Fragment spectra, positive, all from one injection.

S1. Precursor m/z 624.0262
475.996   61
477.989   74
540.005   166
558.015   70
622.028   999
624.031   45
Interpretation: Reads as inorganic or metal-containing ion. This scan alone may not settle the call. Retention 3.2 min.

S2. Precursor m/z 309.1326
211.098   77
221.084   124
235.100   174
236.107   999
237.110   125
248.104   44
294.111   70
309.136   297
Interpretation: Reads as metal adduct ion. Retention 3.2 min.

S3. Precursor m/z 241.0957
98.981   62
169.079   103
170.077   86
193.171   77
195.076   63
197.072   124 = C12H9N2O+ loss of C2H4O
198.080   338
226.075   999
227.077   119
241.098   506 = C14H13N2O2+ precursor
Interpretation: C14H13N2O2+; most likely C14H12N2O2 as [M+H]+. No structure assigned. Retention 3.2 min.
Ranked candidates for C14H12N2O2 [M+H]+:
  0.06 4-(1H-benzimidazol-2-yl)-2-methoxyphenol, COc1cc(-c2nc3ccccc3[nH]2)ccc1O
  0.05 1,8-dimethoxyphenazine, COc1ccc2nc3cccc(OC)c3nc2c1
  0.89 none of these

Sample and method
Acquired on: impact
Study design: Marine sea surface water and sea spray aerosol samples were collected over a period of weeks in a mesocosm-type study (CAICE). Surface water was extracted on C18 or carbon (CARB) solid-phase filters and compared with aerosol samples by LC-MS.
Extract: C18 solid-phase filter
Material: sea surface water
Method: injection 20 uL
Dataset: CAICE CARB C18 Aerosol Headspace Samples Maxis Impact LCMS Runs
